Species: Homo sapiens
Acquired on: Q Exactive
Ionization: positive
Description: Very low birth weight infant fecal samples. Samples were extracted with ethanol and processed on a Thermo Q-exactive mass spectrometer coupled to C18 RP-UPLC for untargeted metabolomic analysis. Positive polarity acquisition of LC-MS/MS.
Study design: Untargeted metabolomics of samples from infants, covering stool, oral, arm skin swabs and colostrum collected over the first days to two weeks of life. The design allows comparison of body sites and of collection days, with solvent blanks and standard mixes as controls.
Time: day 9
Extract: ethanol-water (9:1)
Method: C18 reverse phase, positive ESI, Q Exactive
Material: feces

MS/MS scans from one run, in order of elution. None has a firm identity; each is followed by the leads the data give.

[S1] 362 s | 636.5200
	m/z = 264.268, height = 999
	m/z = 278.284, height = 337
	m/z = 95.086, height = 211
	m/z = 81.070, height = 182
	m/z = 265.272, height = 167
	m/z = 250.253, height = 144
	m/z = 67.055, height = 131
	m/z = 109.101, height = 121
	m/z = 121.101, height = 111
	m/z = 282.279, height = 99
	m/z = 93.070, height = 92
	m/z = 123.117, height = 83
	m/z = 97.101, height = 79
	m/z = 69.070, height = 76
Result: Ion formula probably C38H70NO6+. (p = 0.51).
Peaks: 67.055 = C5H7+ | 69.070 = C5H9+ | 81.070 = C6H9+ | 93.070 = C7H9+ | 95.086 = C7H11+ | 97.101 = C7H13+ | 109.101 = C8H13+ | 121.101 = C9H13+ | 123.117 = C9H15+ | 250.253 = C17H32N+ | 264.268 = C18H34N+ | 278.284 = C19H36N+ | 282.279 = C18H36NO+
Chance of each structure for C38H69NO6 [M+H]+: CCCCCCCCCCCCCC=CC(O)C(CO)NC(=O)CCCCCCC1C(O)CC(=O)C1C=CC(O)CCCCC 10% | not listed 90%

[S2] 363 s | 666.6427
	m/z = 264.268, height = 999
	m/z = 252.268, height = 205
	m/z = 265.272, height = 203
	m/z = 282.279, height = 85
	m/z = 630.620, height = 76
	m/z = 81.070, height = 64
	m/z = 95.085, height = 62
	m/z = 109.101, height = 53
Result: Probably Cer 42:1;O3, C42H83NO4, as [M+H]+. (p = 0.87).
Peaks: 81.070 = C6H9+ | 95.085 = C7H11+ | 109.101 = C8H13+ | 252.268 = C17H34N+ | 264.268 = C18H34N+ | 282.279 = C18H36NO+ | 630.620 = C42H80NO2+ (2 H2O lost)

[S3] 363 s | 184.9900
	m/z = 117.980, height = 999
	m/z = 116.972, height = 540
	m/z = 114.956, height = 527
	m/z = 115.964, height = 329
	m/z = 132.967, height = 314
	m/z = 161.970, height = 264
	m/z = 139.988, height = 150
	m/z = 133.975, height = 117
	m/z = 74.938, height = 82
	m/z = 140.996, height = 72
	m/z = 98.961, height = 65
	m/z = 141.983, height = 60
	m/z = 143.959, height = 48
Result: Reads as inorganic or metal-containing ion. (p = 0.80)

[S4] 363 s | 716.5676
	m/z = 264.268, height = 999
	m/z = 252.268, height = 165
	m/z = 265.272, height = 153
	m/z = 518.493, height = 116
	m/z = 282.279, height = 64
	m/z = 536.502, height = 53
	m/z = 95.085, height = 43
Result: Probably HexCer 34:1;O3, C40H77NO9, as [M+H]+. (p = 0.73).
Peaks: 95.085 = C7H11+ | 252.268 = C17H34N+ | 264.268 = C18H34N+ | 282.279 = C18H36NO+ | 518.493 = C34H64NO2+ | 536.502 = C34H66NO3+

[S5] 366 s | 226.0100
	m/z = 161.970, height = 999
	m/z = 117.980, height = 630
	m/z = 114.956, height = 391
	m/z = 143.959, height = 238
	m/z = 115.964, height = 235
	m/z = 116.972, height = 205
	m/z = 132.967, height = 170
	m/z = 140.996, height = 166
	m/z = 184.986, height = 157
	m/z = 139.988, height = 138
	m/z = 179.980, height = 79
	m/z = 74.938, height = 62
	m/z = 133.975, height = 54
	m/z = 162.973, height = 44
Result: Reads as inorganic or metal-containing ion. (p = 0.80)

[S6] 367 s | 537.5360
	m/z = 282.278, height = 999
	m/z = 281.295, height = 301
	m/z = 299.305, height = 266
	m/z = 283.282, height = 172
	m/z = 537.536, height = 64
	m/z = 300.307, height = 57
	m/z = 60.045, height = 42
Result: Tentatively N-[2-(hexadecanoylamino)ethyl]hexadecanamide, CCCCCCCCCCCCCCCC(=O)NCCNC(=O)CCCCCCCCCCCCCCC or a related isomer (C34H68N2O2, [M+H]+). Likely class: Fatty Acyls. (p = 0.68).
Peaks: 60.045 = C2H6NO+ | 281.295 = C18H37N2+ | 282.278 = C18H36NO+ | 299.305 = C18H39N2O+ | 537.536 = C34H69N2O2+ precursor
Chance of each structure for C34H68N2O2 [M+H]+: N-[2-(hexadecanoylamino)ethyl]hexadecanamide, CCCCCCCCCCCCCCCC(=O)NCCNC(=O)CCCCCCCCCCCCCCC 68% | not listed 32%

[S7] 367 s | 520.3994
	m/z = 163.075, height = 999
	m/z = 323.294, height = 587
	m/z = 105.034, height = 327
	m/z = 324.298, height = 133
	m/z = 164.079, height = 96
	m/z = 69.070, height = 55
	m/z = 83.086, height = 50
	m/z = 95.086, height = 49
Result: C31H54NO5+; most likely C31H50O5 as [M+NH4]+. No structure assigned. (p = 0.76).
Peaks: 69.070 = C5H9+ | 83.086 = C6H11+ | 95.086 = C7H11+ | 105.034 = C7H5O+ | 163.075 = C10H11O2+ | 323.294 = C21H39O2+
Chance of each structure for C31H50O5 [M+NH4]+: CCCCCCCCC=CCCCCCCCC(=O)OCC(C)OCC(C)OC(=O)c1ccccc1 (in silico) 9% | CCCCCCCCC=CCCCCCCCC(=O)OC(C)COC(C)COC(=O)c1ccccc1 (in silico) 6% | not listed 85%

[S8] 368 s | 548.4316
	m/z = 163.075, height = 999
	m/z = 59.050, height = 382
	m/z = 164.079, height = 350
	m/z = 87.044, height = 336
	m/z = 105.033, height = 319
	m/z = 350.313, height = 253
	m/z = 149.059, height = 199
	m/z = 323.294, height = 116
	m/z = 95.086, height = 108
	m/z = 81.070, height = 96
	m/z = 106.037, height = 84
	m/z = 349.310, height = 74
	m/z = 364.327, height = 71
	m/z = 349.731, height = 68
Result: Fragments with one fitting formula: 95.086 C7H11+, 87.044 C4H7O2+, 81.070 C6H9+, 59.050 C3H7O+.

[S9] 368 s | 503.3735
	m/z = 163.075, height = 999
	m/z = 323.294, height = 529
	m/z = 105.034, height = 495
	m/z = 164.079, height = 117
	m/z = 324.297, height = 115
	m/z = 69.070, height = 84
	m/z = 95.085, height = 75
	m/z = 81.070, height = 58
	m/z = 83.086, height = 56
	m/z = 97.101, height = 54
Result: Ion formula probably C31H51O5+. Another ion of the same compound would help confirm this. (p = 0.74).
Peaks: 69.070 = C5H9+ | 81.070 = C6H9+ | 83.086 = C6H11+ | 95.085 = C7H11+ | 97.101 = C7H13+ | 105.034 = C7H5O+ | 163.075 = C10H11O2+ | 323.294 = C21H39O2+

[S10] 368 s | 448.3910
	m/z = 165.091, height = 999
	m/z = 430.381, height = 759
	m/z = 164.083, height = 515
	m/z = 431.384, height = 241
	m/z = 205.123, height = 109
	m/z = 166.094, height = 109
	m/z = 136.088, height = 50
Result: Candidate ion formulas, none certain: C27H50N3O2+ 0.19; C25H55NO3P+ 0.11. Neutral losses: H2O to 430.381.

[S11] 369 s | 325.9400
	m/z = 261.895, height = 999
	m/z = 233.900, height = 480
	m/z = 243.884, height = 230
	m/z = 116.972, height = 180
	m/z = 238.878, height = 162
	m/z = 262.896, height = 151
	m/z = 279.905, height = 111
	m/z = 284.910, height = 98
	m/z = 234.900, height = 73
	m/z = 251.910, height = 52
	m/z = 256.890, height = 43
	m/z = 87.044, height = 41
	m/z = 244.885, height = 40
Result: Reads as inorganic or metal-containing ion. (p = 0.80)

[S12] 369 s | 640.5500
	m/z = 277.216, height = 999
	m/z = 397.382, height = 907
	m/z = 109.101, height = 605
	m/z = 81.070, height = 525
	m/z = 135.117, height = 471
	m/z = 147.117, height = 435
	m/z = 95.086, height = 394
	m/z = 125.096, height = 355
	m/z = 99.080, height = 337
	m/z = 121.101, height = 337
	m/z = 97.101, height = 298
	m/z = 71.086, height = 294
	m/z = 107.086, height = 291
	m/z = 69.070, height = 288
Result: Ion formula probably C38H74NO6+. (p = 0.53).
Peaks: 69.070 = C5H9+ | 71.086 = C5H11+ | 81.070 = C6H9+ | 95.086 = C7H11+ | 97.101 = C7H13+ | 99.080 = C6H11O+ | 107.086 = C8H11+ | 109.101 = C8H13+ | 121.101 = C9H13+ | 125.096 = C8H13O+ | 135.117 = C10H15+ | 147.117 = C11H15+ | 277.216 = C18H29O2+

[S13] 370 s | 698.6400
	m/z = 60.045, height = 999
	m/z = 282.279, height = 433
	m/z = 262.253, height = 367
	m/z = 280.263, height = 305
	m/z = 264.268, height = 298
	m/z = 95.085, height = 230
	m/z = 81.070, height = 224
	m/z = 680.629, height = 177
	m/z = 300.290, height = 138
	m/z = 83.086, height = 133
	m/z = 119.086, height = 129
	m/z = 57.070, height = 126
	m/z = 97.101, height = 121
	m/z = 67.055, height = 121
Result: Candidate ion formulas, none certain: C46H84NO3+ 0.60. Under C46H84NO3+: fragment formulas: 300.290 C18H38NO2+, 282.279 C18H36NO+, 280.263 C18H34NO+, 264.268 C18H34N+, 262.253 C18H32N+, 119.086 C9H11+, 97.101 C7H13+, 95.085 C7H11+, 83.086 C6H11+, 81.070 C6H9+, 67.055 C5H7+, 60.045 C2H6NO+, 57.070 C4H9+. Neutral losses: H2O to 680.629.

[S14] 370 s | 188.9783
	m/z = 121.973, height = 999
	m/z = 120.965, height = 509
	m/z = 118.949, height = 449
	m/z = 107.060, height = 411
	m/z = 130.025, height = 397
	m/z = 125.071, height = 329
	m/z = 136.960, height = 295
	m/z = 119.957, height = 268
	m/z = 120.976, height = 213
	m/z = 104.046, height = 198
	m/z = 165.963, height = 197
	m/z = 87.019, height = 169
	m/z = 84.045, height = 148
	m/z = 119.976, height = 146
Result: Reads as inorganic or metal-containing ion. A better scan would help confirm this. (p = 0.78)

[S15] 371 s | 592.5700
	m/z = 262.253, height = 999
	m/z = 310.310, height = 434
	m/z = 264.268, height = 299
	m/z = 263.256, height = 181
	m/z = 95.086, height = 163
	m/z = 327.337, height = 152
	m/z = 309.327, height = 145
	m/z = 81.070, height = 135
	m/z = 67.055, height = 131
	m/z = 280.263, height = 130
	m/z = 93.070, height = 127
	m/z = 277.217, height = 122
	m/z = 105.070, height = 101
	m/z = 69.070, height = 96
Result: Tentatively the lipid Cer 38:2;O2 (C38H73NO3, [M+H]+). (p = 0.65).
Peaks: 67.055 = C5H7+ | 69.070 = C5H9+ | 81.070 = C6H9+ | 93.070 = C7H9+ | 95.086 = C7H11+ | 105.070 = C8H9+ | 262.253 = C18H32N+ | 264.268 = C18H34N+ | 277.217 = C18H29O2+ | 280.263 = C18H34NO+ | 310.310 = C20H40NO+

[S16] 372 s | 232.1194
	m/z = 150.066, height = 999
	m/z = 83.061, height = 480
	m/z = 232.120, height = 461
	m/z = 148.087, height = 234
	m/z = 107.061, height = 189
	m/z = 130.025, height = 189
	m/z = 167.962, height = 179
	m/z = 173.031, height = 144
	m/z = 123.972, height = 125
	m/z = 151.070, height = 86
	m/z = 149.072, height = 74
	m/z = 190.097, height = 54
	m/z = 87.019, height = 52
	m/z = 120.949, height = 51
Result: C11H14N5O+; most likely C11H13N5O as [M+H]+. No structure assigned. (p = 0.84).
Peaks: 83.061 = C4H7N2+ | 107.061 = C6H7N2+ | 148.087 = C8H10N3+ (C3H4N2O lost) | 149.072 = C8H9N2O+ (C3H5N3 lost) | 150.066 = C7H8N3O+ (C4H6N2 lost) | 190.097 = C10H12N3O+ (CH2N2 lost) | 232.120 = C11H14N5O+ precursor

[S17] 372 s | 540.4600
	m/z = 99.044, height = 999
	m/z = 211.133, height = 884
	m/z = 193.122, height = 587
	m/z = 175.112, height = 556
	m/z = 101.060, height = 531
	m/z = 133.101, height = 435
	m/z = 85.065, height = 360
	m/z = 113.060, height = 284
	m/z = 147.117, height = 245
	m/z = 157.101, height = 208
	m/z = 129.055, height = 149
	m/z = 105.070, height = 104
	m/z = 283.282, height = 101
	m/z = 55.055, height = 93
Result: Ion formula probably C32H62NO5+. (p = 0.58).
Peaks: 55.055 = C4H7+ | 85.065 = C5H9O+ | 99.044 = C5H7O2+ | 101.060 = C5H9O2+ | 105.070 = C8H9+ | 113.060 = C6H9O2+ | 129.055 = C6H9O3+ | 133.101 = C10H13+ | 147.117 = C11H15+ | 157.101 = C12H13+ | 175.112 = C12H15O+ | 193.122 = C12H17O2+ | 211.133 = C12H19O3+

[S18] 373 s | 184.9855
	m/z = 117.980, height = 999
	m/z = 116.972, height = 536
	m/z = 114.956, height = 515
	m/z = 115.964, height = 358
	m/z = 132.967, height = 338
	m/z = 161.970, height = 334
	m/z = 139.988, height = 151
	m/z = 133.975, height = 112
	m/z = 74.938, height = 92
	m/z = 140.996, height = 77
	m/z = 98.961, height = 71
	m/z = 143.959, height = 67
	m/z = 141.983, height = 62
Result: Reads as inorganic or metal-containing ion. (p = 0.80)

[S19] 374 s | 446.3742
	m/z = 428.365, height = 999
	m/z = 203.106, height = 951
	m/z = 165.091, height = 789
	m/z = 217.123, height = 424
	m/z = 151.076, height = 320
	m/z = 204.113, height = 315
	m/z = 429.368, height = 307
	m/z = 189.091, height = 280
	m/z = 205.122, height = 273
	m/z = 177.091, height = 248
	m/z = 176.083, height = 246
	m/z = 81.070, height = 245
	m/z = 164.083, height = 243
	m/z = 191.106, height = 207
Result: Candidate ion formulas, none certain: C27H48N3O2+ 0.89. If right, neutral C27H47N3O2, [M+H]+. Under C27H48N3O2+: main product ions: 428.365 C27H46N3O+, 217.123 C14H17O2+, 205.122 C13H17O2+, 204.113 C11H14N3O+, 203.106 C13H15O2+, 191.106 C12H15O2+, 189.091 C12H13O2+, 177.091 C11H13O2+, 165.091 C10H13O2+, 151.076 C9H11O2+, 81.070 C6H9+. Neutral losses: H2O to 428.365.

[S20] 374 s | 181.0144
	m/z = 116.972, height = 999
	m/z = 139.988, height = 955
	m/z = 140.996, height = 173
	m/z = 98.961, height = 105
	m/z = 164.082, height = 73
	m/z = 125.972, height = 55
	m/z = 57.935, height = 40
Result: Reads as inorganic or metal-containing ion. (p = 0.80)

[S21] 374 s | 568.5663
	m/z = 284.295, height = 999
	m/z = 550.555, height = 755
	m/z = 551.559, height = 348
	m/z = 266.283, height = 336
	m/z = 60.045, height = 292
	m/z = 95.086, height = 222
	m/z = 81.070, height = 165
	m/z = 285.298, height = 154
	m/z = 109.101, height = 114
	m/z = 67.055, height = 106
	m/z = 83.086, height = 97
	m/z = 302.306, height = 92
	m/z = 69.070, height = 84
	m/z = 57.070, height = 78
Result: Probably Cer 36:0;O2, C36H73NO3, as [M+H]+. (p = 0.81).
Peaks: 57.070 = C4H9+ | 60.045 = C2H6NO+ | 67.055 = C5H7+ | 69.070 = C5H9+ | 81.070 = C6H9+ | 83.086 = C6H11+ | 95.086 = C7H11+ | 109.101 = C8H13+ | 266.283 = C18H36N+ | 284.295 = C18H38NO+ | 302.306 = C18H40NO2+ | 550.555 = C36H72NO2+ (H2O lost)

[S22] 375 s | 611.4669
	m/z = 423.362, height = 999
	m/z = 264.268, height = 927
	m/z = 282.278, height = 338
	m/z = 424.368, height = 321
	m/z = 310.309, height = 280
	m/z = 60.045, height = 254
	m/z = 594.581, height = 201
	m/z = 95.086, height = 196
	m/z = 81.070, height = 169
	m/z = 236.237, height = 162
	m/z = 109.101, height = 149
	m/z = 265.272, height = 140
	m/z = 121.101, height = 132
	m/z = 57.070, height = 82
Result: Ion formula probably C39H63O5+. The call may need more than this one scan. Much of the strong signal is not assigned to this ion.

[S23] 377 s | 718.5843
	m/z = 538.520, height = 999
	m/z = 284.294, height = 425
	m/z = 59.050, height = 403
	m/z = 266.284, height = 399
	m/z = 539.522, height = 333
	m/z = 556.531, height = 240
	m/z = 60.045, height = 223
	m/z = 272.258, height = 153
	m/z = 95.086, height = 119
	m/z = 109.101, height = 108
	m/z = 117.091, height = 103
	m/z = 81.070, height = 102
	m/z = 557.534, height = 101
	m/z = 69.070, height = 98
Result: Tentatively the lipid HexCer 34:0;O3 (C40H79NO9, [M+H]+). (p = 0.52).
Peaks: 59.050 = C3H7O+ | 60.045 = C2H6NO+ | 69.070 = C5H9+ | 81.070 = C6H9+ | 95.086 = C7H11+ | 109.101 = C8H13+ | 117.091 = C6H13O2+ | 266.284 = C18H36N+ | 272.258 = C16H34NO2+ | 284.294 = C18H38NO+ | 538.520 = C34H68NO3+ | 556.531 = C34H70NO4+

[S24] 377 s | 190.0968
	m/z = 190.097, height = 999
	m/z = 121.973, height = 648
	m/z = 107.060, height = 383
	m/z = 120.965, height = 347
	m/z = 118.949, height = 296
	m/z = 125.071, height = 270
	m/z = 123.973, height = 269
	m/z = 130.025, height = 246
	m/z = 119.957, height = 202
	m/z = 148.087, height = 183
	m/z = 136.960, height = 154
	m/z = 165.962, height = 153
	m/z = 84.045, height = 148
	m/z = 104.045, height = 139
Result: Ion formula probably C10H12N3O+. Possibly formed in the source. Much of the strong signal is not assigned to this ion.

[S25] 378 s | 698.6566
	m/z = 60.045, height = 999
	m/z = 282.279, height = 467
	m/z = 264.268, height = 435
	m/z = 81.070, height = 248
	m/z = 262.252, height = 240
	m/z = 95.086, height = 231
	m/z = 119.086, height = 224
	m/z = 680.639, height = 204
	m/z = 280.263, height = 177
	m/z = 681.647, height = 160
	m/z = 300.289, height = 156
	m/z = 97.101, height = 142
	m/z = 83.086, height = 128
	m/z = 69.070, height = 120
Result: Fragments with one fitting formula: 119.086 C9H11+, 97.101 C7H13+, 95.086 C7H11+, 83.086 C6H11+, 81.070 C6H9+, 69.070 C5H9+, 60.045 C2H6NO+.

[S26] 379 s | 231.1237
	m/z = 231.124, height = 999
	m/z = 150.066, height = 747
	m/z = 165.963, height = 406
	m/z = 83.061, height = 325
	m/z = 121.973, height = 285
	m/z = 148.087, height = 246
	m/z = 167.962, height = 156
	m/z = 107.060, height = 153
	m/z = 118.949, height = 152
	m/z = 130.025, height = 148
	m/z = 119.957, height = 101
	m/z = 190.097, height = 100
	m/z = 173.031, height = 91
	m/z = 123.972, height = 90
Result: Ion formula C12H15N4O+; adduct and structure open. A better scan would help confirm this.

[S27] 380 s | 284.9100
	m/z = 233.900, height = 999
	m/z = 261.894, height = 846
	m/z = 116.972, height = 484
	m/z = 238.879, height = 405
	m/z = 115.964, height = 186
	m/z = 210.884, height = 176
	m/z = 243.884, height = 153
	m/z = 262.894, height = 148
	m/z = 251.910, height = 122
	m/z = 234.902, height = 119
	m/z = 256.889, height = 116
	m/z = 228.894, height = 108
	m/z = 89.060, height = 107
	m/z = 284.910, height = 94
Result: Reads as inorganic or metal-containing ion. (p = 0.80)

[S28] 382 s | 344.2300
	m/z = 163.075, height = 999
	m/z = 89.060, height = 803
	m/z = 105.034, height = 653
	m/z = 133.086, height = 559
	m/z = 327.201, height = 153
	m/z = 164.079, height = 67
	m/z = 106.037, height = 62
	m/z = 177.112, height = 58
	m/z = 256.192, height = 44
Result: [M+NH4]+ of C14H30O8, probably heptaethylene glycol, OCCOCCOCCOCCOCCOCCOCCO. Likely class: Organooxygen compounds. (p = 0.89).
Peaks: 89.060 = C4H9O2+ (*CCOCCO) | 105.034 = C7H5O+ | 133.086 = C6H13O3+ (*CCOCCOCCO) | 163.075 = C10H11O2+ | 177.112 = C8H17O4+ (*CCOCCOCCOCCO) | 327.201 = C14H31O8+ (NH3 lost)
Chance of each structure for C14H30O8 [M+NH4]+: heptaethylene glycol, OCCOCCOCCOCCOCCOCCOCCO 89% | not listed 11%

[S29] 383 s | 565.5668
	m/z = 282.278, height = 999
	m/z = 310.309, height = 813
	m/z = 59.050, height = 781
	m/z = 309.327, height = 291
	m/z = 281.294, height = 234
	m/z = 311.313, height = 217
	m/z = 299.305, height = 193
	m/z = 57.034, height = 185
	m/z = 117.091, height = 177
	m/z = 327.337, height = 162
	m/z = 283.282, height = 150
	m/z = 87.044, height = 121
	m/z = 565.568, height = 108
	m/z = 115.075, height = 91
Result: Likely N-[2-(hexadecanoylamino)ethyl]octadecanamide, CCCCCCCCCCCCCCCCCC(=O)NCCNC(=O)CCCCCCCCCCCCCCC or a close isomer (C36H72N2O2, [M+H]+). Likely class: Fatty Acyls. (p = 0.78).
Peaks: 57.034 = C3H5O+ | 59.050 = C3H7O+ | 87.044 = C4H7O2+ | 115.075 = C6H11O2+ | 117.091 = C6H13O2+ | 281.294 = C18H37N2+ | 282.278 = C18H36NO+ | 299.305 = C18H39N2O+ | 309.327 = C20H41N2+ | 310.309 = C20H40NO+ | 327.337 = C20H43N2O+ | 565.568 = C36H73N2O2+ precursor
Chance of each structure for C36H72N2O2 [M+H]+: N-[2-(hexadecanoylamino)ethyl]octadecanamide, CCCCCCCCCCCCCCCCCC(=O)NCCNC(=O)CCCCCCCCCCCCCCC 78% | not listed 22%
